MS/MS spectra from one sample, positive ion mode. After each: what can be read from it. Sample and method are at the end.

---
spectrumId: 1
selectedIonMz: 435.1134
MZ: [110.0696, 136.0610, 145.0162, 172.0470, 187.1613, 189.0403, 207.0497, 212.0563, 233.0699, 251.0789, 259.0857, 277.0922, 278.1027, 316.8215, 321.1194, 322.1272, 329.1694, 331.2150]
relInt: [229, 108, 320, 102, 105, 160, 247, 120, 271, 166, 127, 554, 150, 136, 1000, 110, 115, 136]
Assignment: Tentative formulas, best first: C18H19N4O9+ (score 0.20, explains 84%). Retention 1.8 min.

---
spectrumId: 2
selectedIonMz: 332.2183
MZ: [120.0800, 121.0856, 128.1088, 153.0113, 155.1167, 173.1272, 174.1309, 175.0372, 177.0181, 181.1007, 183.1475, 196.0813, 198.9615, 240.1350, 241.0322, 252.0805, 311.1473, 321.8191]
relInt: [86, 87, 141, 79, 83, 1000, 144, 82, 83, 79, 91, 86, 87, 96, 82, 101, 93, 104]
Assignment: Tentative composition C15H30N3O5+. This spectrum alone may not be enough to confirm it. Retention 2.4 min.
Fragment ions: 183.1475 C10H19N2O+ (C5H11NO4 lost); 181.1007 C14H13+ (CH17N3O5 lost); 177.0181 C9H5O4+ (C6H25N3O lost); 173.1272 C8H17N2O2+ (C7H13NO3 lost); 155.1167 C8H15N2O+ (C7H15NO4 lost); 121.0856 C5H13O3+; 120.0800 C8H10N+

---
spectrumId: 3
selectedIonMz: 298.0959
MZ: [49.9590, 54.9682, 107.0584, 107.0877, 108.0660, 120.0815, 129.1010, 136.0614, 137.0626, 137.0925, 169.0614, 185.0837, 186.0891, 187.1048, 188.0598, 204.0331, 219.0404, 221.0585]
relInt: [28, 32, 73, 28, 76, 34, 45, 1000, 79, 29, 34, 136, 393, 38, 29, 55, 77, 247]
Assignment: Tentative composition C11H16N5O3S+. This scan alone may not settle the call. Retention 0.8 min.
Fragment ions: 204.0331 C8H6N5S+ (C3H10O3 lost); 185.0837 C7H13N4S+ (C4H3NO3 lost); 136.0614 C5H6N5+ (C6H10O3S lost); 129.1010 C6H13N2O+ (C5H3N3O2S lost); 108.0660 C3H10NO3+ (C8H6N4S lost)

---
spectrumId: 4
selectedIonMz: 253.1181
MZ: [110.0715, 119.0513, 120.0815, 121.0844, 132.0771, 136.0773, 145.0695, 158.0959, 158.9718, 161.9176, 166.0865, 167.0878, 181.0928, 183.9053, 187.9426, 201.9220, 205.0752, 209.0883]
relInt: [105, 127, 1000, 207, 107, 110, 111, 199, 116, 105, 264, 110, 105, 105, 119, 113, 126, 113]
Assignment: Tentative composition C12H17N2O4+. Retention 0.7 min.

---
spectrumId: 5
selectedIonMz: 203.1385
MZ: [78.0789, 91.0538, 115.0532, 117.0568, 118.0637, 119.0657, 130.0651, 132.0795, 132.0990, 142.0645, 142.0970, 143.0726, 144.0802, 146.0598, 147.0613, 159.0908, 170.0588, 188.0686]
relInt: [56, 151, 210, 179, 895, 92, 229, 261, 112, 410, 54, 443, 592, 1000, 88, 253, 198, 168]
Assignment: Ion formula C9H19N2O3+; adduct and structure open. Some main peaks are unassigned, so the spectrum may be mixed. Retention 0.7 min.

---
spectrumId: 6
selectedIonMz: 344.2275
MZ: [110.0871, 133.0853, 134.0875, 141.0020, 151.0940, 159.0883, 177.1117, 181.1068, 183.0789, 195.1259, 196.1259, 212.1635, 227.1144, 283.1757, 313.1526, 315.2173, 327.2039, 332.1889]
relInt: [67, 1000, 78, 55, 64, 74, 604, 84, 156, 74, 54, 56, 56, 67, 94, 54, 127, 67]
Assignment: Tentatively heptaethylene glycol, OCCOCCOCCOCCOCCOCCOCCO (C14H30O8, [M+NH4]+). Retention 2.6 min.
Fragment ions: 283.1757 C12H27O7+ (C2H7NO lost); 212.1635 C12H22NO2+ (C2H12O6 lost); 181.1068 C7H17O5+ (C7H17NO3 lost); 177.1117 C8H17O4+ (C6H17NO4 lost); 141.0020 C2H5O7+; 133.0853 C6H13O3+
Possible structures for C14H30O8 [M+NH4]+ (probability): 0.58 heptaethylene glycol, OCCOCCOCCOCCOCCOCCOCCO; 0.42 not listed

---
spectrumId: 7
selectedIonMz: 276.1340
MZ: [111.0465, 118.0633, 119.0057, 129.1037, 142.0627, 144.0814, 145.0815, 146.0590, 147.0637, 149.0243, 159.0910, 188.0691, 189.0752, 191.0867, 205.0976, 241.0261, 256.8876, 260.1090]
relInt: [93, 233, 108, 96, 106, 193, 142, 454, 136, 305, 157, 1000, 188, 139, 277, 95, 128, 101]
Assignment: Tentative composition C14H18N3O3+. Class: Carboxylic acids and derivatives. Retention 1.3 min.
Fragment ions: 205.0976 C11H13N2O2+ (C3H5NO lost); 188.0691 C11H10NO2+ (C3H8N2O lost); 159.0910 C10H11N2+ (C4H7NO3 lost); 146.0590 C9H8NO+ (C5H10N2O2 lost); 144.0814 C10H10N+ (C4H8N2O3 lost)
Possible structures for C14H17N3O3 [M+H]+ (probability): 0.37 Alanyl-tryptophan, CC(N)C(=O)NC(Cc1c[nH]c2ccccc12)C(=O)O; 0.04 2-(3-aminopropanoylamino)-3-(1H-indol-3-yl)propanoic acid, NCCC(=O)NC(Cc1c[nH]c2ccccc12)C(=O)O (in silico); 0.03 tryptophylalanine, CC(NC(=O)C(N)Cc1c[nH]c2ccccc12)C(=O)O; 0.56 not listed

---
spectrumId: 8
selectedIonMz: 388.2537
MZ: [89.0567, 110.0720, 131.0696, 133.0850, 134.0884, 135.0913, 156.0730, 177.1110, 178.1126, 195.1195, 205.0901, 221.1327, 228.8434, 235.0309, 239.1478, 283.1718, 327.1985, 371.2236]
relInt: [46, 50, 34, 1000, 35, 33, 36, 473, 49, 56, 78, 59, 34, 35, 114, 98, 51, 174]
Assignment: Likely Octaethylene glycol, OCCOCCOCCOCCOCCOCCOCCOCCO (C16H34O9, [M+NH4]+). Class: Organooxygen compounds. Retention 2.9 min.
Fragment ions: 371.2236 C16H35O9+ (NH3 lost); 327.1985 C14H31O8+ from *OCCOCCOCCOCCOCCOCCOCCO; 283.1718 C12H27O7+ from *OCCOCCOCCOCCOCCOCCO; 239.1478 C10H23O6+ from *OCCOCCOCCOCCOCCO; 177.1110 C8H17O4+ from *CCOCCOCCOCCO; 133.0850 C6H13O3+ from *CCOCCOCCO
Possible structures for C16H34O9 [M+NH4]+ (probability): 0.87 Octaethylene glycol, OCCOCCOCCOCCOCCOCCOCCOCCO; 0.13 not listed

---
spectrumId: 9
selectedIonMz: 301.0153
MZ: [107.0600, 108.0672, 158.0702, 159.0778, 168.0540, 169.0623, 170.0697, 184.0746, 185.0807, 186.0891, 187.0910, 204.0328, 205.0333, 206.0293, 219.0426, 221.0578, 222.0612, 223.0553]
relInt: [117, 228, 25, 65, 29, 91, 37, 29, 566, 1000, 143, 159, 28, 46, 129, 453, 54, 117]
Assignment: Precursor loses SO3 to 221.0578. Tentative formulas, best first: C10H10ClN4O3S+ (score 0.28, explains 71%). Retention 0.6 min.

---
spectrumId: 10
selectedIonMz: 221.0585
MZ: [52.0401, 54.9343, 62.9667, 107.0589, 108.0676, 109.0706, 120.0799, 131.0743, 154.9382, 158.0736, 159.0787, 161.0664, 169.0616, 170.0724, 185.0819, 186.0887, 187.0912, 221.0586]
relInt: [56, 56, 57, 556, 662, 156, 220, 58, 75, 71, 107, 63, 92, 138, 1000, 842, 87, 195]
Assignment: Likely formula C10H9ClN4 ([M+H]+, ion C10H10ClN4+). Retention 0.7 min.
Fragment ions: 221.0586 C10H10ClN4+ (precursor); 185.0819 C10H9N4+ (HCl lost); 120.0799 C8H10N+ (C2ClN3 lost); 107.0589 C6H7N2+ (C4H3ClN2 lost)
Possible structures for C10H9ClN4 [M+H]+ (probability): 0.22 4-N-(6-chloropyridazin-3-yl)benzene-1,4-diamine, Nc1ccc(Nc2ccc(Cl)nn2)cc1; 0.78 not listed

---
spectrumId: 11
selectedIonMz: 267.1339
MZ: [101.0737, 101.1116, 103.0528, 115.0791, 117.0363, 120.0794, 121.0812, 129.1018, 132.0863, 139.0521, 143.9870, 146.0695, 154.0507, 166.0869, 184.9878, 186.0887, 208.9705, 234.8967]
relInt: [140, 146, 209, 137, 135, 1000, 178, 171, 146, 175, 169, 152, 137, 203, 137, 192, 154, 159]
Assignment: Tentative formulas, best first: C13H19N2O4+ (score 0.09, explains 37%). Retention 0.7 min.

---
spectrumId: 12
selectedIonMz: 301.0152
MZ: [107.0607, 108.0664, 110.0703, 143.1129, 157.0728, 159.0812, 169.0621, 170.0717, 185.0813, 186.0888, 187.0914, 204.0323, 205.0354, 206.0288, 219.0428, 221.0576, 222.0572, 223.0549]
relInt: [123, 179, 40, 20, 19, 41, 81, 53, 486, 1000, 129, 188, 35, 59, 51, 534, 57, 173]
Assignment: Precursor loses SO3 to 221.0576. Tentative formulas, best first: C10H10ClN4O3S+ (score 0.10, explains 70%). Retention 0.6 min.

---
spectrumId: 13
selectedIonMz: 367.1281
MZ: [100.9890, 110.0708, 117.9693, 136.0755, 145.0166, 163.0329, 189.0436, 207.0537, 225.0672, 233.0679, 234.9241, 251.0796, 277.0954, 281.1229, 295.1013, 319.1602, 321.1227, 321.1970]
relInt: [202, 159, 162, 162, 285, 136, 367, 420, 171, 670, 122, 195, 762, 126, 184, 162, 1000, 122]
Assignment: Tentative composition C20H19N2O5+. Retention 1.4 min.
Fragment ions: 321.1227 C19H17N2O3+ (CH2O2 lost); 277.0954 C17H13N2O2+ (C3H6O3 lost); 251.0796 C15H11N2O2+ (C5H8O3 lost); 207.0537 C13H7N2O+ (C7H12O4 lost); 136.0755 C8H10NO+

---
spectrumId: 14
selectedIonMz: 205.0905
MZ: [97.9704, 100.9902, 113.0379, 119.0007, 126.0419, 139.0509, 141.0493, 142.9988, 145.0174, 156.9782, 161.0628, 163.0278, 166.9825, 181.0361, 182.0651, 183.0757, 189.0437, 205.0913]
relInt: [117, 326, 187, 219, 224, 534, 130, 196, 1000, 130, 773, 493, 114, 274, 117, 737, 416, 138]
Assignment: No annotation. Retention 2.9 min.

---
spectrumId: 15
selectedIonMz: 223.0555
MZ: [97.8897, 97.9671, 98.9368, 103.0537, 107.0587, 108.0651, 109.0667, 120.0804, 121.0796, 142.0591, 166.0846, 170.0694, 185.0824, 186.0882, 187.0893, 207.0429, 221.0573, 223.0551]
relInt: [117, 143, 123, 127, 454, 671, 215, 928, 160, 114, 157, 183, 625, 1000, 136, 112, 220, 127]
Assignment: Fragments with one fitting formula: 108.0651 C3H10NO3+. Retention 0.6 min.

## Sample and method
Source: Homo sapiens
Instrument: maXis
Sample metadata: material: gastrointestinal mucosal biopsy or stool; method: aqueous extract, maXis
Data set: Human dataset
